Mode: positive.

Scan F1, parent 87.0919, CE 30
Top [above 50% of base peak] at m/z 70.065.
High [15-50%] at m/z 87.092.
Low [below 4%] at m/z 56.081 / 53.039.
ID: Likely formula C4H10N2 ([M+H]+, ion C4H11N2+). Observed at 457 s.
Fragment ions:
- 87.092 = C4H11N2+ (precursor)
- 70.065 = C4H8N+
Candidates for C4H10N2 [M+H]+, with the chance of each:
- 0.14 2-methylcyclopropane-1,1-diamine, CC1CC1(N)N
- 0.08 1-imino-2-methylpropan-2-amine, CC(C)(N)C=N
- 0.05 3-iminobutan-2-amine, CC(=N)C(C)N
- 0.04 2-methylpropanimidamide, CC(C)C(=N)N
- 0.69 none of these

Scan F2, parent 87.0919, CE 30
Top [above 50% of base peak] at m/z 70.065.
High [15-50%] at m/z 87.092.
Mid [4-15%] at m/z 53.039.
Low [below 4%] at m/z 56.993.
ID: Likely formula C4H10N2 ([M+H]+, ion C4H11N2+). Observed at 453 s.
Fragment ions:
- 87.092 = C4H11N2+ (precursor)
- 70.065 = C4H8N+
Candidates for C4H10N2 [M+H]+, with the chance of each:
- 0.21 2-methylcyclopropane-1,1-diamine, CC1CC1(N)N
- 0.07 1-imino-2-methylpropan-2-amine, CC(C)(N)C=N
- 0.06 3-iminobutan-2-amine, CC(=N)C(C)N
- 0.04 2-methylpropanimidamide, CC(C)C(=N)N
- 0.62 none of these

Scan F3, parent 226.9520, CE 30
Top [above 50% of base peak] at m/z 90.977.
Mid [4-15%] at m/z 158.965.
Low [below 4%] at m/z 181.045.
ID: Likely inorganic or metal-containing ion. Observed at 456 s.

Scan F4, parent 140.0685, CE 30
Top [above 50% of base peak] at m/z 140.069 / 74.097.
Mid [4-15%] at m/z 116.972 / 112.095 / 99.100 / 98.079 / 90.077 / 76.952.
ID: Ion formula probably C5H11NNaO2+. This ion alone may not settle the call. Observed at 460 s.

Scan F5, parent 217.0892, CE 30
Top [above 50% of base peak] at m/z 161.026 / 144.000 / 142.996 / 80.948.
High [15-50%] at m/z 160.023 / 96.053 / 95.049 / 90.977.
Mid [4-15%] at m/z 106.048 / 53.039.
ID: Neutral losses: C4H8 to 161.026. Small ions: 95.049 C6H7O+, 53.039 C4H5+. No confident formula. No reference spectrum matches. Observed at 466 s.

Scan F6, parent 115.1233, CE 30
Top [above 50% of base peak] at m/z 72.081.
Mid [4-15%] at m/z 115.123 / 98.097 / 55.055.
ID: Likely formula C6H14N2 ([M+H]+, ion C6H15N2+). Observed at 465 s.
Fragment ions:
- 115.123 = C6H15N2+ (precursor)
- 98.097 = C6H12N+
- 72.081 = C4H10N+
- 55.055 = C4H7+
Candidates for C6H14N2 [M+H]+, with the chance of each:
- 0.04 2,4,5-trimethylimidazolidine, CC1NC(C)C(C)N1
- 0.04 2-methyl-1,3-diazepane, CC1NCCCCN1
- 0.04 N'-ethenylbutane-1,4-diamine, C=CNCCCCN
- 0.03 2-(aziridin-1-yl)-2-methylpropan-1-amine, CC(C)(CN)N1CC1
- 0.85 none of these

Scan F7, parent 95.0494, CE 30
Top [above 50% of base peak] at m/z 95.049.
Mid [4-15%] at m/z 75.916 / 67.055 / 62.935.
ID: Ion formula probably C6H7O+. Observed at 453 s.

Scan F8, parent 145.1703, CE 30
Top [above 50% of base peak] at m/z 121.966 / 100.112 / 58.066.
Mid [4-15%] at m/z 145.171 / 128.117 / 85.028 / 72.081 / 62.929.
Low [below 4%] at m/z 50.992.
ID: Likely formula C8H20N2 ([M+H]+, ion C8H21N2+). Observed at 463 s.
Fragment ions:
- 145.171 = C8H21N2+ (precursor)
- 100.112 = C6H14N+
- 72.081 = C4H10N+
- 58.066 = C3H8N+
Candidates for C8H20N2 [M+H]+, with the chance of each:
- 0.12 1-N,1-N,3-N,3-N-tetramethylbutane-1,3-diamine, CC(CCN(C)C)N(C)C
- 0.03 1-N,3-N-diethylbutane-1,3-diamine, CCNCCC(C)NCC
- 0.85 none of these

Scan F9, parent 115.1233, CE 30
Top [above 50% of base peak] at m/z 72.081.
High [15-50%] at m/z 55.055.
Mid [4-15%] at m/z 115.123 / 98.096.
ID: Likely formula C6H14N2 ([M+H]+, ion C6H15N2+). Observed at 454 s.
Fragment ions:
- 115.123 = C6H15N2+ (precursor)
- 98.096 = C6H12N+
- 72.081 = C4H10N+
- 55.055 = C4H7+
Candidates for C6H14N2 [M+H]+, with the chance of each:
- 0.04 2,4,5-trimethylimidazolidine, CC1NC(C)C(C)N1
- 0.04 2-methyl-1,3-diazepane, CC1NCCCCN1
- 0.04 N'-ethenylbutane-1,4-diamine, C=CNCCCCN
- 0.03 2-(aziridin-1-yl)-2-methylpropan-1-amine, CC(C)(CN)N1CC1
- 0.85 none of these

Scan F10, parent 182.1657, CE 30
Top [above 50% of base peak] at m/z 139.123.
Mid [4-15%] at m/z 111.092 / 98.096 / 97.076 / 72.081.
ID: Likely formula C10H19N3 ([M+H]+, ion C10H20N3+). Observed at 458 s.
Fragment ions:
- 139.123 = C8H15N2+
- 111.092 = C6H11N2+
- 98.096 = C6H12N+
- 97.076 = C5H9N2+
- 72.081 = C4H10N+

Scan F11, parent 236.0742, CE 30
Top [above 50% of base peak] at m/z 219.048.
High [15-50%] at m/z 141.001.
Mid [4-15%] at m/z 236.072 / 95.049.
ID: [M+NH4]+ of C12H10O2S, probably Diphenylsulfone, O=S(=O)(c1ccccc1)c1ccccc1. Class: Benzene and substituted derivatives. This scan alone may not settle the call. Observed at 459 s.
Fragment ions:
- 219.048 = C12H11O2S+
- 141.001 = C6H5O2S+
- 95.049 = C6H7O+
Candidates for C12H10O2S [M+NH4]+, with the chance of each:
- 0.89 Diphenylsulfone, O=S(=O)(c1ccccc1)c1ccccc1
- 0.11 none of these

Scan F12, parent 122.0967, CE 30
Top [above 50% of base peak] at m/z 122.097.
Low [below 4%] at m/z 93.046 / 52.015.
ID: Ion formula probably C8H12N+. This scan alone may not settle the call. Observed at 464 s.

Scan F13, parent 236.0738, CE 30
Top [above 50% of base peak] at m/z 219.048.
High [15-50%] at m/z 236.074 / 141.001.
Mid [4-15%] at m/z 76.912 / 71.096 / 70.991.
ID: [M+NH4]+ of C12H10O2S, probably Diphenylsulfone, O=S(=O)(c1ccccc1)c1ccccc1. This scan alone may not settle the call. Observed at 463 s.
Fragment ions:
- 236.074 = C12H14NO2S+ (precursor)
- 219.048 = C12H11O2S+
- 141.001 = C6H5O2S+
Candidates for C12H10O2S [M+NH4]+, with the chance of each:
- 0.76 Diphenylsulfone, O=S(=O)(c1ccccc1)c1ccccc1
- 0.24 none of these

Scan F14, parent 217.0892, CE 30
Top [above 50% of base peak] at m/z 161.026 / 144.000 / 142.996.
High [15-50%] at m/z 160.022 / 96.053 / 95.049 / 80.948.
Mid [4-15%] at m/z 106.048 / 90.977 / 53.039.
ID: Neutral losses: C4H8 to 161.026. Small ions: 95.049 C6H7O+, 53.039 C4H5+. No confident formula. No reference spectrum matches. Observed at 459 s.

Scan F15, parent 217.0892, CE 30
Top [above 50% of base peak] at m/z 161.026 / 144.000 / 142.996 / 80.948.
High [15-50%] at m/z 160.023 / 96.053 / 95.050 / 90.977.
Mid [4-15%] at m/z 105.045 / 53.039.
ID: Neutral losses: C4H8 to 161.026. Small ions: 95.050 C6H7O+, 53.039 C4H5+. No confident formula. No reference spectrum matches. Observed at 462 s.

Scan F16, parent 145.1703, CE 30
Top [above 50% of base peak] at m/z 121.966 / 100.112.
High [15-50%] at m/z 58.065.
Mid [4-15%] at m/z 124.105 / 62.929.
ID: Ion formula probably C8H21N2+. Some main peaks are unassigned, so the spectrum may be mixed. Observed at 457 s.

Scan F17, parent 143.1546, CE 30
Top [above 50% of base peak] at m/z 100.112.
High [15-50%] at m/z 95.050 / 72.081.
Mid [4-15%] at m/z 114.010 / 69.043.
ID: Likely formula C8H18N2 ([M+H]+, ion C8H19N2+). Observed at 458 s.
Fragment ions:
- 100.112 = C6H14N+
- 72.081 = C4H10N+

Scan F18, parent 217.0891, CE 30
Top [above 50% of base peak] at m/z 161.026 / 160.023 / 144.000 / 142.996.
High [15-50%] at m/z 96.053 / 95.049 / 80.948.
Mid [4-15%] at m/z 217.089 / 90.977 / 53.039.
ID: Neutral losses: C4H8 to 161.026. Small ions: 95.049 C6H7O+, 53.039 C4H5+. No confident formula. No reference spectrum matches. Observed at 455 s.

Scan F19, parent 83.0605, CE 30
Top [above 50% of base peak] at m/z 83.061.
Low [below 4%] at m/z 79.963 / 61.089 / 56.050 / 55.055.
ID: Likely formula C4H6N2 ([M+H]+, ion C4H7N2+). Observed at 463 s.

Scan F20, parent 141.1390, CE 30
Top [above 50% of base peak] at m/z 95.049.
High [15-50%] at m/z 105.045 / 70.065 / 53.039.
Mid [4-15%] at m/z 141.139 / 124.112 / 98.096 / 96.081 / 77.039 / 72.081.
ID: Likely formula C8H16N2 ([M+H]+, ion C8H17N2+). Some main peaks are unassigned, so the spectrum may be mixed. The spectrum may be mixed. Observed at 460 s.

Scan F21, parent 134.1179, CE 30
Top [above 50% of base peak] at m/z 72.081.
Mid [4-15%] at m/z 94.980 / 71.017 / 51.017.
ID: Likely formula C6H15NO2 ([M+H]+, ion C6H16NO2+). Observed at 459 s.
Fragment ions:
- 72.081 = C4H10N+
Candidates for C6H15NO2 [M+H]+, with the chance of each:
- 0.26 2-(2-(Dimethylamino)ethoxy)ethanol, CN(C)CCOCCO
- 0.05 2-(3-amino-2-methylpropoxy)ethanol, CC(CN)COCCO
- 0.69 none of these

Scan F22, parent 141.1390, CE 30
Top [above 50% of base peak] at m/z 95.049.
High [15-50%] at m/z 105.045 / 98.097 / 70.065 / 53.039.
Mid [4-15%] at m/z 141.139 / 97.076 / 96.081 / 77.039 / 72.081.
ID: Likely formula C8H16N2 ([M+H]+, ion C8H17N2+). Some main peaks are unassigned, so the spectrum may be mixed. The spectrum may be mixed. Observed at 456 s.

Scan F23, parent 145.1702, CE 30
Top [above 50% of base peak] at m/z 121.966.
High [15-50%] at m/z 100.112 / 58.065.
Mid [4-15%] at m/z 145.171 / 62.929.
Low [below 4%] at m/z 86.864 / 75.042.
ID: Likely formula C8H20N2 ([M+H]+, ion C8H21N2+). Some main peaks are unassigned, so the spectrum may be mixed. Observed at 453 s.

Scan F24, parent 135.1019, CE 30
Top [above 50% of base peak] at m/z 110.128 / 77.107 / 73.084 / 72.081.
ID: Ion formula probably C6H15O3+. Some main peaks are unassigned, so the spectrum may be mixed. Observed at 463 s.

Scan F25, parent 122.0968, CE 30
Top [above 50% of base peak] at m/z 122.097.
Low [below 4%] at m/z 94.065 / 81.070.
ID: Ion formula C8H12N+; adduct and structure open. This scan alone may not settle the call. Observed at 457 s.
Fragment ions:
- 122.097 = C8H12N+ (precursor)
- 94.065 = C6H8N+
- 81.070 = C6H9+

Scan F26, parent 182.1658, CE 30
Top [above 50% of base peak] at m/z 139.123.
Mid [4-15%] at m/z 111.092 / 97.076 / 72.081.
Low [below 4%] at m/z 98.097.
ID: Likely formula C10H19N3 ([M+H]+, ion C10H20N3+). Observed at 455 s.
Fragment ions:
- 139.123 = C8H15N2+
- 111.092 = C6H11N2+
- 97.076 = C5H9N2+
- 72.081 = C4H10N+

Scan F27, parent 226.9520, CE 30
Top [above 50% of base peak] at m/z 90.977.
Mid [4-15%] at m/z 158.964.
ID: Probably not a sample metabolite as such: salt cluster ion, C3H3O6Na4+. This scan alone may not settle the call. Observed at 460 s.

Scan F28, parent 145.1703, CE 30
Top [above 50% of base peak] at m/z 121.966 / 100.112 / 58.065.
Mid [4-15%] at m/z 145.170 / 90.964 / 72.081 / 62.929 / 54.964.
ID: Likely formula C8H20N2 ([M+H]+, ion C8H21N2+). Class: Organonitrogen compounds. Observed at 460 s.
Fragment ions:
- 145.170 = C8H21N2+ (precursor)
- 100.112 = C6H14N+
- 72.081 = C4H10N+
- 58.065 = C3H8N+
Candidates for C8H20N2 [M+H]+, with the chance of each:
- 0.12 1-N,1-N,3-N,3-N-tetramethylbutane-1,3-diamine, CC(CCN(C)C)N(C)C
- 0.03 1-N,3-N-diethylbutane-1,3-diamine, CCNCCC(C)NCC
- 0.85 none of these

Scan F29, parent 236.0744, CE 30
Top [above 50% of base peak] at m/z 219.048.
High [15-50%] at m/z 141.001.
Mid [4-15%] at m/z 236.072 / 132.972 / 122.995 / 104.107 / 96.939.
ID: Ion formula probably C12H14NO2S+. Observed at 456 s.
Fragment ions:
- 236.072 = C12H14NO2S+ (precursor)
- 219.048 = C12H11O2S+
- 141.001 = C6H5O2S+

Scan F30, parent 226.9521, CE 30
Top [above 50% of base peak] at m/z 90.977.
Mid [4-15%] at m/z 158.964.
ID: Probably not a sample metabolite as such: salt cluster ion, C3HO4F3Na3+. Observed at 463 s.

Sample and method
Organism: Homo sapiens
Mass spectrometer: Thermo Q Exactive Plus Orbitrap
Run details: method: HILIC, positive mode; time: time point 2; material: jejunum lumen supernatant; factor: Time point 2
Title: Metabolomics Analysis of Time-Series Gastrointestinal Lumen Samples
